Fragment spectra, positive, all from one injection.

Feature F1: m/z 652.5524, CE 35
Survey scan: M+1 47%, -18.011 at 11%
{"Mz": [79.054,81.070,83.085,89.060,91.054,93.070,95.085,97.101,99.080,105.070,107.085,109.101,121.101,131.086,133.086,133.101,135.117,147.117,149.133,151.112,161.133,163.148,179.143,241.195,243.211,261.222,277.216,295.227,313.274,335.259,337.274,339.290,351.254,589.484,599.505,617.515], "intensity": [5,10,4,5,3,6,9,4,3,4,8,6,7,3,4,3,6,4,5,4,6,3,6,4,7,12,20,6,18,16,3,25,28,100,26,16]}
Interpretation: Likely formula C39H70O6 ([M+NH4]+, ion C39H74NO6+). Estimated probability 0.99. It comes off at 5.5 min.
Assigned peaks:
79.054 = C6H7+
81.070 = C6H9+
83.085 = C6H11+
93.070 = C7H9+
95.085 = C7H11+
107.085 = C8H11+
109.101 = C8H13+
121.101 = C9H13+
135.117 = C10H15+
149.133 = C11H17+
161.133 = C12H17+
179.143 = C12H19O+
243.211 = C18H27+
261.222 = C18H29O+
277.216 = C18H29O2+
295.227 = C18H31O3+
313.274 = C19H37O3+
335.259 = C21H35O3+
339.290 = C21H39O3+
351.254 = C21H35O4+
589.484 = C37H65O5+ loss of C2H9NO
599.505 = C39H67O4+ loss of 2 H2O + NH3
617.515 = C39H69O5+ loss of H2O + NH3

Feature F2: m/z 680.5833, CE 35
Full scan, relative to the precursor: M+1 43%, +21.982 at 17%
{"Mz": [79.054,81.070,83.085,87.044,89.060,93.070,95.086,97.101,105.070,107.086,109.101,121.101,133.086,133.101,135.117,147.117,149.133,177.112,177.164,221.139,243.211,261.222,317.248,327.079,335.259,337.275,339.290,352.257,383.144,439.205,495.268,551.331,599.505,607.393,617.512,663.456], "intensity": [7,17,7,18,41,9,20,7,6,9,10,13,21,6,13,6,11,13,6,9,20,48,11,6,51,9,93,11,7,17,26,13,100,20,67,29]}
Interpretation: Likely formula C41H74O6 ([M+NH4]+, ion C41H78NO6+). Estimated probability 0.80. It comes off at 5.6 min.
Assigned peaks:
79.054 = C6H7+
81.070 = C6H9+
83.085 = C6H11+
87.044 = C4H7O2+
93.070 = C7H9+
95.086 = C7H11+
97.101 = C7H13+
105.070 = C8H9+
107.086 = C8H11+
109.101 = C8H13+
121.101 = C9H13+
135.117 = C10H15+
147.117 = C11H15+
149.133 = C11H17+
177.164 = C13H21+
243.211 = C18H27+
261.222 = C18H29O+
317.248 = C21H33O2+
335.259 = C21H35O3+
337.275 = C21H37O3+
339.290 = C21H39O3+
599.505 = C39H67O4+ loss of C2H11NO2
617.512 = C39H69O5+ loss of C2H9NO

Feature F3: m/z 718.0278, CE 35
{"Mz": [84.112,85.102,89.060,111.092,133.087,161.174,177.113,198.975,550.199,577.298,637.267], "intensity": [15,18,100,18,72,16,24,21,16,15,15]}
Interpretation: Fragments with one fitting formula: 111.092 C6H11N2+, 89.060 C4H9O2+, 85.102 C6H13+. Often a marker: 89.060 (polyethylene glycol unit); isomers are possible. Formula: undetermined. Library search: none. The spectrum may be mixed. It comes off at 5.5 min.

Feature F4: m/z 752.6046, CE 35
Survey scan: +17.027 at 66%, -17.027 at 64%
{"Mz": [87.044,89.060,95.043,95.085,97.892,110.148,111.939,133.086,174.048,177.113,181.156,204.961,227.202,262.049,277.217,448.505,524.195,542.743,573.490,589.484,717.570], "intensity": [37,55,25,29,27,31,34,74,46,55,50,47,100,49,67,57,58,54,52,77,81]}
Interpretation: Fragments with one fitting formula: 95.085 C7H11+, 89.060 C4H9O2+, 87.044 C4H7O2+. Often a marker: 89.060 (polyethylene glycol unit); isomers are possible. Formula: undetermined. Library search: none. It comes off at 5.6 min.

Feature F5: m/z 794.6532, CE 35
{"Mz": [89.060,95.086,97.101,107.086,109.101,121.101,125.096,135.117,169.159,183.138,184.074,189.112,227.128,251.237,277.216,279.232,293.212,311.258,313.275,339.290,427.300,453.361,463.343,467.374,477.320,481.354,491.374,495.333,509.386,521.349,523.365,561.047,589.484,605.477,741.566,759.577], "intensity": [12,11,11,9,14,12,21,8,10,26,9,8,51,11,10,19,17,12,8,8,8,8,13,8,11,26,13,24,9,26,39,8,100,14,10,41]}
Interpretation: Ion formula probably C47H88NO8+. The spectrum may be mixed. It comes off at 5.5 min.
Assigned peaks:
95.086 = C7H11+
97.101 = C7H13+
107.086 = C8H11+
109.101 = C8H13+
121.101 = C9H13+
125.096 = C8H13O+
135.117 = C10H15+
169.159 = C11H21O+
183.138 = C11H19O2+
189.112 = C9H17O4+
227.128 = C12H19O4+
251.237 = C17H31O+
277.216 = C18H29O2+
279.232 = C18H31O2+
293.212 = C18H29O3+
311.258 = C19H35O3+
313.275 = C19H37O3+
339.290 = C21H39O3+
427.300 = C31H39O+
463.343 = C28H47O5+
467.374 = C28H51O5+
481.354 = C28H49O6+
491.374 = C30H51O5+
495.333 = C28H47O7+
509.386 = C30H53O6+
523.365 = C30H51O7+
589.484 = C37H65O5+
605.477 = C37H65O6+

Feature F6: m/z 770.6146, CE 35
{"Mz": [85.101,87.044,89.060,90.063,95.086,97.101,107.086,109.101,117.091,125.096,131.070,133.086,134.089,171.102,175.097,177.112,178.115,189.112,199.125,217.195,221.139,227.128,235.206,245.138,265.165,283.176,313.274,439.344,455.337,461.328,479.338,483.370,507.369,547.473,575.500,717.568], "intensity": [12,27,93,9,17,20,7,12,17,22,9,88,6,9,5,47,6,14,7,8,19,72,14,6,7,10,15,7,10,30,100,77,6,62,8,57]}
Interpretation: Fragments with one fitting formula: 171.102 C9H15O3+, 131.070 C6H11O3+, 125.096 C8H13O+, 117.091 C6H13O2+, 109.101 C8H13+, 107.086 C8H11+, 97.101 C7H13+, 95.086 C7H11+, 89.060 C4H9O2+, 87.044 C4H7O2+, 85.101 C6H13+. Often a marker: 89.060 (polyethylene glycol unit); isomers are possible. Formula: undetermined. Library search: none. The spectrum may be mixed. It comes off at 5.6 min.

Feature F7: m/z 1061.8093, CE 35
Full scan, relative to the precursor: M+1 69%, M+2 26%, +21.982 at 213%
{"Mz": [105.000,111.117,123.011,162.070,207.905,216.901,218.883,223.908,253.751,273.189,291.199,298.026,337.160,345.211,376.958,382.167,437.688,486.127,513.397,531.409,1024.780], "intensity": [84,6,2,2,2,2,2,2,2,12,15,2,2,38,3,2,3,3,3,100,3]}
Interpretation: Ion formula probably C60H117O10S2+. Estimated probability 0.58. It comes off at 5.7 min.
Assigned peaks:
105.000 = C3H5O2S+
111.117 = C8H15+
273.189 = C15H29O2S+
291.199 = C15H31O3S+
345.211 = C18H33O4S+

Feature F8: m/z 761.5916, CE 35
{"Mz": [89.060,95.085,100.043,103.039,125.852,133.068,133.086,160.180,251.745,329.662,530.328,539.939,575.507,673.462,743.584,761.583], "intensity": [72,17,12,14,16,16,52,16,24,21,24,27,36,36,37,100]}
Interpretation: Fragments with one fitting formula: 103.039 C4H7O3+, 95.085 C7H11+, 89.060 C4H9O2+. Often a marker: 89.060 (polyethylene glycol unit); isomers are possible. Formula: undetermined. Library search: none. The spectrum may be mixed. It comes off at 5.6 min.

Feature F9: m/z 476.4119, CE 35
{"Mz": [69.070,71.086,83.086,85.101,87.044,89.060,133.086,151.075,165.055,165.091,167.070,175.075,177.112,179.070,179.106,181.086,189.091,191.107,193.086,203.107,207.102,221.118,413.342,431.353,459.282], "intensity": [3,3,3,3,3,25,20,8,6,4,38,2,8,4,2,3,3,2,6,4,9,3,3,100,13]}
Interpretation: Mass differences fit C2H7N to 431.353. Fragments with one fitting formula: 89.060 C4H9O2+. Often a marker: 89.060 (polyethylene glycol unit); isomers are possible. Formula: undetermined. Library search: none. The spectrum may be mixed. It comes off at 5.6 min.

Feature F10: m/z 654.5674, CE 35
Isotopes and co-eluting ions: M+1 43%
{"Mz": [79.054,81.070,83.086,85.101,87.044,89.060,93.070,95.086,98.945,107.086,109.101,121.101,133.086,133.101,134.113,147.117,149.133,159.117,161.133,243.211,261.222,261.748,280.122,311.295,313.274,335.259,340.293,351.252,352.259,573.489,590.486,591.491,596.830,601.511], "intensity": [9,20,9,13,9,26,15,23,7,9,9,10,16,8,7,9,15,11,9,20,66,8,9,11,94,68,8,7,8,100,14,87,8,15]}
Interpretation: Likely formula C39H72O6 ([M+NH4]+, ion C39H76NO6+). Estimated probability 0.82. It comes off at 5.5 min.
Assigned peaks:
79.054 = C6H7+
81.070 = C6H9+
83.086 = C6H11+
85.101 = C6H13+
87.044 = C4H7O2+
93.070 = C7H9+
95.086 = C7H11+
107.086 = C8H11+
109.101 = C8H13+
121.101 = C9H13+
147.117 = C11H15+
149.133 = C11H17+
159.117 = C12H15+
161.133 = C12H17+
243.211 = C18H27+
261.222 = C18H29O+
311.295 = C20H39O2+
313.274 = C19H37O3+
335.259 = C21H35O3+
351.252 = C21H35O4+
573.489 = C37H65O4+ loss of C2H11NO2

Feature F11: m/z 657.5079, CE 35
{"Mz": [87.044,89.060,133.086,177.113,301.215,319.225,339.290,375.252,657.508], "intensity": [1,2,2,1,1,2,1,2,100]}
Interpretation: Fragments with one fitting formula: 89.060 C4H9O2+, 87.044 C4H7O2+. Often a marker: 89.060 (polyethylene glycol unit); isomers are possible. Formula: undetermined. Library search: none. It comes off at 5.5 min.

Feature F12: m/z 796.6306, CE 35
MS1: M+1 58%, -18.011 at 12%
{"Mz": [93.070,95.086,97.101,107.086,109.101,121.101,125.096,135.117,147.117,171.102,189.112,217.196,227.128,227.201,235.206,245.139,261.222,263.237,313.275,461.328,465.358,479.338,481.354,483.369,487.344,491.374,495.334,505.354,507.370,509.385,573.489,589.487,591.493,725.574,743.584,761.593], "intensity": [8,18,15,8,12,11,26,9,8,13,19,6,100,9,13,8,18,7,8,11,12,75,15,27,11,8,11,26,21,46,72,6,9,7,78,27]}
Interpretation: Ion formula probably C46H86NO9+. It comes off at 5.7 min.
Assigned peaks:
93.070 = C7H9+
95.086 = C7H11+
97.101 = C7H13+
107.086 = C8H11+
109.101 = C8H13+
121.101 = C9H13+
125.096 = C8H13O+
135.117 = C10H15+
147.117 = C11H15+
171.102 = C9H15O3+
189.112 = C9H17O4+
227.128 = C12H19O4+
227.201 = C14H27O2+
235.206 = C16H27O+
245.139 = C12H21O5+
261.222 = C18H29O+
263.237 = C18H31O+
313.275 = C19H37O3+
465.358 = C28H49O5+
479.338 = C28H47O6+
481.354 = C28H49O6+
483.369 = C28H51O6+
491.374 = C30H51O5+
495.334 = C28H47O7+
507.370 = C30H51O6+
509.385 = C30H53O6+
573.489 = C37H65O4+
725.574 = C46H77O6+ loss of H9NO3
743.584 = C46H79O7+ loss of 2 H2O + NH3
761.593 = C46H81O8+ loss of H2O + NH3

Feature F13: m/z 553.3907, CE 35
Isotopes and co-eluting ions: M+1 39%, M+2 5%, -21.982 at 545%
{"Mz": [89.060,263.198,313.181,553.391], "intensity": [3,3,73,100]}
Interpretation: Ion formula probably C30H58NaO5S+. Estimated probability 0.71. It comes off at 5.7 min.
Candidates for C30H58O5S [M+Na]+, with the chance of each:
Didodecyl 3,3'-sulphinylbispropionate, CCCCCCCCCCCCOC(=O)CC[S+]([O-])CCC(=O)OCCCCCCCCCCCC 0.37
something else 0.63
Assigned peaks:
263.198 = C15H28NaO2+
313.181 = C15H30NaO3S+
553.391 = C30H58NaO5S+ (precursor)

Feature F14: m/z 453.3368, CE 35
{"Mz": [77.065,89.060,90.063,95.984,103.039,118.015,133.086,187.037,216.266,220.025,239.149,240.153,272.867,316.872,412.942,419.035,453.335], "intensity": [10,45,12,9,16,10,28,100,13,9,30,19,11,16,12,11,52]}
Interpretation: Ion formula probably C30H45O3+. This spectrum alone may not be enough to confirm it. Much of the strong signal is not assigned to this ion. The spectrum may be mixed. It comes off at 5.6 min.

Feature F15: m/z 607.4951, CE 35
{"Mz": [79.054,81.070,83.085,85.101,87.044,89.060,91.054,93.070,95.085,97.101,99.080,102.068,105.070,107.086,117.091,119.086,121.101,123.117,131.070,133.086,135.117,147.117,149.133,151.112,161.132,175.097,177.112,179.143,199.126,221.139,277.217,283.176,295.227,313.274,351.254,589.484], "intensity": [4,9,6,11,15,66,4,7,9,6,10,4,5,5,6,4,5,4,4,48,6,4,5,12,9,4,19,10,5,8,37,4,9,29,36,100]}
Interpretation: Ion formula probably C37H67O6+. The spectrum may be mixed. It comes off at 5.6 min.
Assigned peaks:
79.054 = C6H7+
81.070 = C6H9+
83.085 = C6H11+
85.101 = C6H13+
87.044 = C4H7O2+
91.054 = C7H7+
93.070 = C7H9+
95.085 = C7H11+
97.101 = C7H13+
99.080 = C6H11O+
105.070 = C8H9+
107.086 = C8H11+
117.091 = C6H13O2+
121.101 = C9H13+
135.117 = C10H15+
147.117 = C11H15+
149.133 = C11H17+
151.112 = C10H15O+
161.132 = C12H17+
175.097 = C8H15O4+
179.143 = C12H19O+
277.217 = C18H29O2+
295.227 = C18H31O3+
313.274 = C19H37O3+
351.254 = C21H35O4+
589.484 = C37H65O5+ loss of H2O

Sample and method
Organism: Homo sapiens
MS platform: Obitrap ID-X Tribrid
This injection: decomposition stage: Fresh; material: tibial bone; method: reversed-phase C18, positive ESI, lipidomics; time: 2-10 days (fresh, pre-placement); clinical group: deceased body donor
Title: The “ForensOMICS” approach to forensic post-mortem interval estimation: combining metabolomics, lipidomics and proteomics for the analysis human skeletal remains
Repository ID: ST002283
